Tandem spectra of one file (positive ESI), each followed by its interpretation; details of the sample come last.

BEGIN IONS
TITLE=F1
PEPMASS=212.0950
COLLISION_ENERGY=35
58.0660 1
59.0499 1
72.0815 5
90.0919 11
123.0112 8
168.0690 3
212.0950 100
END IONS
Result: Ion formula C7H18NO4S+; adduct and structure open. (p = 1.00). tR 658 s.
Candidates for C7H17NO4S [M+H]+, with the chance of each: C[N+](C)(CCO)CCCS(=O)(=O)[O-]: 30%; other: 70%
Annotated peaks: 212.0950 = C7H18NO4S+ precursor; 168.0690 = C5H14NO3S+ (loss of C2H4O); 123.0112 = C3H7O3S+ (loss of C4H11NO); 90.0919 = C4H12NO+; 72.0815 = C4H10N+; 59.0499 = C3H7O+; 58.0660 = C3H8N+

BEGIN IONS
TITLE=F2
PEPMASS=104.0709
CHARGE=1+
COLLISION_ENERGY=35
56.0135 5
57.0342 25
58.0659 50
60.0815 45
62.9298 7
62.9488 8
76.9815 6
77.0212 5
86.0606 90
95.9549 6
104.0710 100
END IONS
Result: [M+H]+ of C4H9NO2, probably 3-aminoisobutanoic acid, CC(CN)C(=O)O. (p = 0.76). tR 676 s.
Candidates for C4H9NO2 [M+H]+, with the chance of each: 3-aminoisobutanoic acid, CC(CN)C(=O)O: 76%; other: 24%
Annotated peaks: 104.0710 = C4H10NO2+ precursor; 86.0606 = C4H8NO+ (loss of H2O); 60.0815 = C3H10N+ (loss of CO2); 58.0659 = C3H8N+ (loss of CH2O2); 57.0342 = C3H5O+ (loss of CH5NO); 56.0135 = C2H2NO+ (loss of C2H8O)

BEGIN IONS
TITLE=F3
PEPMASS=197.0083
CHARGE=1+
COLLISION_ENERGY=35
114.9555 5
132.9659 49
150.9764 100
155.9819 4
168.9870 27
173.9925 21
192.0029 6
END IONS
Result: Reads as inorganic or metal-containing ion. (p = 0.80). tR 680 s.

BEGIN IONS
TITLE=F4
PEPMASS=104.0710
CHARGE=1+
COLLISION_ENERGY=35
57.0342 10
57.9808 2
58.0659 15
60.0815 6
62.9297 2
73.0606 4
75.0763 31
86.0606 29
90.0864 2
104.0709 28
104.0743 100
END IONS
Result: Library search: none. No formula scored well. Precursor loses H2O to 86.0606, CO2 to 60.0815, CH2O2 to 58.0659. Low-mass fragments fit 86.0606 C4H8NO+. tR 652 s.

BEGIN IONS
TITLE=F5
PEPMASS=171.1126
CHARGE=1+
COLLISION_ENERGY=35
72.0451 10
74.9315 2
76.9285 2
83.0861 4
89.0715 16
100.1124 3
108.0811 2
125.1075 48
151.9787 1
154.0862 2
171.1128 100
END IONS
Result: Likely formula C8H14N2O2 ([M+H]+, ion C8H15N2O2+). (p = 0.84) The spectrum may be mixed. tR 669 s.
Annotated peaks: 171.1128 = C8H15N2O2+ precursor; 154.0862 = C8H12NO2+ (loss of NH3); 125.1075 = C7H13N2+ (loss of CH2O2); 100.1124 = C6H14N+ (loss of C2HNO2); 89.0715 = C3H9N2O+ (loss of C5H6O); 83.0861 = C6H11+ (loss of C2H4N2O2); 72.0451 = C3H6NO+ (loss of C5H9NO)

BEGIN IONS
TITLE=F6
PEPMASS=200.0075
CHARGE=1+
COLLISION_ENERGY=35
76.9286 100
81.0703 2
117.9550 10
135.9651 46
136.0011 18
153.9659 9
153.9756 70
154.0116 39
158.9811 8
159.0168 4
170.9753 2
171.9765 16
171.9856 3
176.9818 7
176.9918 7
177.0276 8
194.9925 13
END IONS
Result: Reads as inorganic or metal-containing ion. (p = 0.80). tR 658 s.

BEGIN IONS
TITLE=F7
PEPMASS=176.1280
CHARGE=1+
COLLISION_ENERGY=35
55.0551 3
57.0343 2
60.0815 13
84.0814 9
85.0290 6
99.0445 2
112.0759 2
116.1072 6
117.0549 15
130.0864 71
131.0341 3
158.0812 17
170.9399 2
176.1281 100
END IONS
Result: Likely formula C8H17NO3 ([M+H]+, ion C8H18NO3+). (p = 0.74) The spectrum may be mixed. tR 665 s.
Annotated peaks: 176.1281 = C8H18NO3+ precursor; 130.0864 = C6H12NO2+ (loss of C2H6O); 117.0549 = C5H9O3+ (loss of C3H9N); 116.1072 = C6H14NO+ (loss of C2H4O2); 85.0290 = C4H5O2+ (loss of C4H13NO); 84.0814 = C5H10N+ (loss of C3H8O3); 60.0815 = C3H10N+

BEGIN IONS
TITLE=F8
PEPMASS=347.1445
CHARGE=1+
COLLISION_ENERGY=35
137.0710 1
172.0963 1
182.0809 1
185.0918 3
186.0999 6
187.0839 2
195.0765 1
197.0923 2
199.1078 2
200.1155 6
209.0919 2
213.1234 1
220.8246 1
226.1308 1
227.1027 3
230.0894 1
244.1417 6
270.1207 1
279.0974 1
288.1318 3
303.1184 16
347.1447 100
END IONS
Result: [M+H]+ of C14H22N2O8, probably Porphyra-334, COC1=C(NC(C(=O)O)C(C)O)CC(O)(CO)CC1=NCC(=O)O. (p = 0.79). tR 664 s.
Candidates for C14H22N2O8 [M+H]+, with the chance of each: Porphyra-334, COC1=C(NC(C(=O)O)C(C)O)CC(O)(CO)CC1=NCC(=O)O: 79%; other: 21%
Annotated peaks: 347.1447 = C14H23N2O8+ precursor; 288.1318 = C12H20N2O6+•; 279.0974 = C13H15N2O5+ (loss of CH8O3); 227.1027 = C10H15N2O4+; 213.1234 = C10H17N2O3+; 209.0919 = C10H13N2O3+; 199.1078 = C9H15N2O3+; 197.0923 = C9H13N2O3+; 195.0765 = C9H11N2O3+; 185.0918 = C8H13N2O3+; 182.0809 = C9H12NO3+; 172.0963 = C8H14NO3+; 137.0710 = C7H9N2O+

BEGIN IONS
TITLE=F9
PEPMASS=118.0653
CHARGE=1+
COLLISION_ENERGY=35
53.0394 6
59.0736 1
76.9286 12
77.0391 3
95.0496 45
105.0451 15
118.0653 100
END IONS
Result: Best ion formula, uncertain: C8H8N+. tR 659 s.

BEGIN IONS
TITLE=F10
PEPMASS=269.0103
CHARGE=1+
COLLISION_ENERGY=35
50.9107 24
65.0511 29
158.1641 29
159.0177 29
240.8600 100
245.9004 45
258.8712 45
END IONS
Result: Reads as inorganic or metal-containing ion. (p = 0.65). tR 668 s.

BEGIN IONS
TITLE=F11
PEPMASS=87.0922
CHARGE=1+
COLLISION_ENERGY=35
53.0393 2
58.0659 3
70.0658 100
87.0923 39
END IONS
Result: Likely formula C4H10N2 ([M+H]+, ion C4H11N2+). (p = 0.85). tR 680 s.
Candidates for C4H10N2 [M+H]+, with the chance of each: 2-methylprop-1-ene-1,1-diamine, CC(C)=C(N)N: 11%; 1-imino-2-methylpropan-2-amine, CC(C)(N)C=N: 4%; but-3-ene-1,1-diamine, C=CCC(N)N: 4%; 2-(methylideneamino)propan-2-amine, C=NC(C)(C)N: 4%; pyrrolidin-3-amine, NC1CCNC1: 3%; other: 74%
Annotated peaks: 87.0923 = C4H11N2+ precursor; 70.0658 = C4H8N+ (loss of NH3)

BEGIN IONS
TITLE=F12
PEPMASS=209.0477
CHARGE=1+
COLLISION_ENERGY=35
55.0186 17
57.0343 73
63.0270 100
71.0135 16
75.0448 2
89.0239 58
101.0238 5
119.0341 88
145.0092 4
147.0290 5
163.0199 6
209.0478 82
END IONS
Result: Best ion formula, uncertain: C7H13O5S+. (p = 0.85). tR 677 s.
Candidates for C7H13O5S [M]+, with the chance of each: C[S+](C)CC(C(=O)O)C(O)C(=O)O (in silico): 9%; C[S+](C)CC(O)C(O)C(=O)C(=O)O (in silico): 7%; other: 84%
Annotated peaks: 209.0478 = C7H13O5S+ precursor; 147.0290 = C5H7O5+ (loss of C2H6S); 119.0341 = C4H7O4+ (loss of C3H6OS); 101.0238 = C4H5O3+; 89.0239 = C3H5O3+; 71.0135 = C3H3O2+; 63.0270 = C2H7S+; 57.0343 = C3H5O+; 55.0186 = C3H3O+

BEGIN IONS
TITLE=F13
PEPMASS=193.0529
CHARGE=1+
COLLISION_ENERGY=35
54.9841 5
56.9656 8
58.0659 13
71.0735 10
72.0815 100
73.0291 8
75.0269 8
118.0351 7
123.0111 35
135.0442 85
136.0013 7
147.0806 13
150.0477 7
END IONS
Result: Ion formula C7H13O4S+; adduct and structure open. A better scan would help confirm this. Some main peaks are unassigned, so the spectrum may be mixed. tR 672 s.

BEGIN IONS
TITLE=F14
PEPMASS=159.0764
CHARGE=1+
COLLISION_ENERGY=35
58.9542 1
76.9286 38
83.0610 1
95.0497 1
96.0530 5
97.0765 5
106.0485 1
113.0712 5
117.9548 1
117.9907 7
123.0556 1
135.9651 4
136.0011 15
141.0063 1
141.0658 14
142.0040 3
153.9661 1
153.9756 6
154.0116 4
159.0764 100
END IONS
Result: Best ion formula, uncertain: C6H11N2O3+. tR 674 s.

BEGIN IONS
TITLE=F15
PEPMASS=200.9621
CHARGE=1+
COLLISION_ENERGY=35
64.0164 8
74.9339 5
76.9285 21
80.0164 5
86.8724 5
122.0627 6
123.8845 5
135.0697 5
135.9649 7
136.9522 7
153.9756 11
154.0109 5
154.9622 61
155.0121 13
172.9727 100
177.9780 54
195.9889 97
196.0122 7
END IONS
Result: Reads as inorganic or metal-containing ion. (p = 0.80) The spectrum may be mixed. tR 659 s.

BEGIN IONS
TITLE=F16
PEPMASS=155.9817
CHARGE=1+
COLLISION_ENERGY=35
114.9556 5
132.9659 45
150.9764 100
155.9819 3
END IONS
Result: Reads as inorganic or metal-containing ion. (p = 0.80). tR 683 s.

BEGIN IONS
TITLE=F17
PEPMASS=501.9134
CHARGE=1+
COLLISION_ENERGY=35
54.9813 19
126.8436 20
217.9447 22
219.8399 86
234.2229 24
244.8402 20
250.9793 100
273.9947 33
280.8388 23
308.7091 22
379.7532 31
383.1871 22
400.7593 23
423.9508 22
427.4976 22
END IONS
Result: Reads as inorganic or metal-containing ion. (p = 0.65). tR 682 s.

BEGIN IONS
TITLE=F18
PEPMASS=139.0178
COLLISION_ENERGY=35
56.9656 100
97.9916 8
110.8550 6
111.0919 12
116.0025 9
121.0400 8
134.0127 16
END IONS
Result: Probably not a sample metabolite as such: calcium adduct ion, CaC4H7N2O+. A better scan would help confirm this. (p = 0.91). tR 659 s.

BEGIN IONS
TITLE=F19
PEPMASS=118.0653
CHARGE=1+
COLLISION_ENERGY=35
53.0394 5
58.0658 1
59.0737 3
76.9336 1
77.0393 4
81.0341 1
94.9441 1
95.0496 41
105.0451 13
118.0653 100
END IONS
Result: Best ion formula, uncertain: C8H8N+. tR 682 s.

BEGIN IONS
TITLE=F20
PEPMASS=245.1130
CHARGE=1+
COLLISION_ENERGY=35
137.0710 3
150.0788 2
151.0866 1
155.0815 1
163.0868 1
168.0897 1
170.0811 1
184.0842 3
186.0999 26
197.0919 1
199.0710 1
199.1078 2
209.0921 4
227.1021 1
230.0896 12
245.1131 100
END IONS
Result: [M+H]+ of C10H16N2O5, probably Palythine, COC1=C(NCC(=O)O)CC(O)(CO)CC1=N. (p = 0.79). tR 674 s.
Candidates for C10H16N2O5 [M+H]+, with the chance of each: Palythine, COC1=C(NCC(=O)O)CC(O)(CO)CC1=N: 79%; other: 21%
Annotated peaks: 245.1131 = C10H17N2O5+ precursor; 230.0896 = C9H14N2O5+•; 209.0921 = C10H13N2O3+ (loss of 2 H2O); 199.1078 = C9H15N2O3+ (loss of CH2O2); 197.0919 = C9H13N2O3+ (loss of CH4O2); 151.0866 = C8H11N2O+ (loss of C2H6O4); 137.0710 = C7H9N2O+

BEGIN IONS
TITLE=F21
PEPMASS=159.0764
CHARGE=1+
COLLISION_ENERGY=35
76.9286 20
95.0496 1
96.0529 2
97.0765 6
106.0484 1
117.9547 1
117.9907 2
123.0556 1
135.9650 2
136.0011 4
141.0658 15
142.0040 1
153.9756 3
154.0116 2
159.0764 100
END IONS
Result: Best ion formula, uncertain: C6H11N2O3+. tR 651 s.

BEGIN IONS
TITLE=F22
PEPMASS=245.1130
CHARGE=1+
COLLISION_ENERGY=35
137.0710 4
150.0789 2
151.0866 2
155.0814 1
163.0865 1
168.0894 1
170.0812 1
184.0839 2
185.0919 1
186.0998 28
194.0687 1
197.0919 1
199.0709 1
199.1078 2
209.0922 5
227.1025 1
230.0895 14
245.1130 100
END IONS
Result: [M+H]+ of C10H16N2O5, probably Palythine, COC1=C(NCC(=O)O)CC(O)(CO)CC1=N. Class: Carboxylic acids and derivatives. (p = 0.79). tR 663 s.
Candidates for C10H16N2O5 [M+H]+, with the chance of each: Palythine, COC1=C(NCC(=O)O)CC(O)(CO)CC1=N: 79%; other: 21%
Annotated peaks: 245.1130 = C10H17N2O5+ precursor; 230.0895 = C9H14N2O5+•; 209.0922 = C10H13N2O3+ (loss of 2 H2O); 199.1078 = C9H15N2O3+ (loss of CH2O2); 197.0919 = C9H13N2O3+ (loss of CH4O2); 151.0866 = C8H11N2O+ (loss of C2H6O4); 137.0710 = C7H9N2O+

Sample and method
Mass spectrometer: Q Exactive
Preparation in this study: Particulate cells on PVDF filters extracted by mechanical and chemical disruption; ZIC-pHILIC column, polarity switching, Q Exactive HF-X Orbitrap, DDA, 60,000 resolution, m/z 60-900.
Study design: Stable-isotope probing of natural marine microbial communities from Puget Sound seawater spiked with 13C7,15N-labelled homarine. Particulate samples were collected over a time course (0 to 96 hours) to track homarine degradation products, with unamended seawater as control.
Time: 12 hours
Dose: 90 nM
Treatment: 13C7,15N-labelled homarine
Material: marine particulate matter on filter
Latitude and longitude as deposited: 48.15 N, 123.01 W
Setting: Puget Sound seawater, 8 m depth, summer
Method: HILIC positive mode DDA
Study: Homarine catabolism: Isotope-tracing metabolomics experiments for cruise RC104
